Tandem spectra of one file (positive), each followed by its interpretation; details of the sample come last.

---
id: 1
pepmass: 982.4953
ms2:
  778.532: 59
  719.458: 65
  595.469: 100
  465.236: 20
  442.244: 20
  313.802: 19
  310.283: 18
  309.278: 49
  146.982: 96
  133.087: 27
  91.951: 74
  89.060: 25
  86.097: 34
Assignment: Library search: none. Formula: undetermined. Fragments with one fitting formula: 89.060 C4H9O2+, 86.097 C5H12N+. Eluted at 7.6 min. Energy setting: 27.5.

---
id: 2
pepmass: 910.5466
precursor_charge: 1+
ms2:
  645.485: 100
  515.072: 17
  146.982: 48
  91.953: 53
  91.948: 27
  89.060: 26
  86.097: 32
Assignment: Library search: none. Formula: undetermined. Fragments with one fitting formula: 89.060 C4H9O2+, 86.097 C5H12N+. Eluted at 7.8 min. Energy setting: 27.5.

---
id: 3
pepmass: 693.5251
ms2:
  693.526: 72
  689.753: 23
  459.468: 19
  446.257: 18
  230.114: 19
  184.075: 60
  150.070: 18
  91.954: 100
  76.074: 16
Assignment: Best ion formula, uncertain: C37H75NO8P+. What was isolated is the M+1 isotope of that ion. Eluted at 7.8 min. Energy setting: 27.5.

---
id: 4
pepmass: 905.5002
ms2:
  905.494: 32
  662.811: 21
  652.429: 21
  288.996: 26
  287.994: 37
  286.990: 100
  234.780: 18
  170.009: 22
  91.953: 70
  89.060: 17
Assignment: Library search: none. Formula: undetermined. Fragments with one fitting formula: 170.009 C6H4NO5+, 89.060 C4H9O2+. Eluted at 7.9 min. Energy setting: 27.5.

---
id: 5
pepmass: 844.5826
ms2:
  645.492: 13
  623.501: 4
  415.227: 4
  222.015: 100  # C4H10NNaO6P+
  221.993: 4
  184.074: 44
  124.038: 12  # C4H7NNaO2+
  120.967: 25
  91.955: 4
  91.949: 6
  86.097: 4  # C5H12N+
Assignment: Best ion formula, uncertain: C47H84NNaO8P+. The spectrum may be mixed. Eluted at 8.2 min. Energy setting: 27.5.

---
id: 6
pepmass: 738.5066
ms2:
  597.488: 20
  313.274: 26  # C19H37O3+
  184.074: 100  # C5H15NO4P+
  183.913: 12
  91.952: 43
  81.070: 14  # C6H9+
  75.069: 11
  58.059: 11
  57.070: 13  # C4H9+
Assignment: Best ion formula, uncertain: C41H73NO8P+. Eluted at 8.2 min. Energy setting: 27.5.

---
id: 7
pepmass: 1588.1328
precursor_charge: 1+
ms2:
  1430.957: 19  # C80H138NO16P2+ (loss of C10H23N)
  493.027: 16
  414.341: 15
  303.440: 15
  268.724: 13
  244.157: 18  # C12H22NO4+
  193.705: 12
  184.074: 100  # C5H15NO4P+
  152.005: 11
  146.982: 26
  117.333: 9
Assignment: Best ion formula, uncertain: C90H161N2O16P2+. Eluted at 8.2 min. Energy setting: 27.5.

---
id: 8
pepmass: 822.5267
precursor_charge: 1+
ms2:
  623.504: 3
  185.078: 3
  184.074: 100  # C5H15NO4P+
  159.912: 3
  102.056: 14  # C4H8NO2+
  95.086: 3
  91.950: 7
  86.097: 6  # C5H12N+
Assignment: Best ion formula, uncertain: C45H77NO10P+. Eluted at 8.2 min. Energy setting: 27.5.

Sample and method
Species: Mus musculus
Acquired on: Thermo Q Exactive Orbitrap
Material: blood plasma
Treatment: dimethyl fumarate
Medium: control diet
This injection: diet: ctrl; sample source: Plasma
Title: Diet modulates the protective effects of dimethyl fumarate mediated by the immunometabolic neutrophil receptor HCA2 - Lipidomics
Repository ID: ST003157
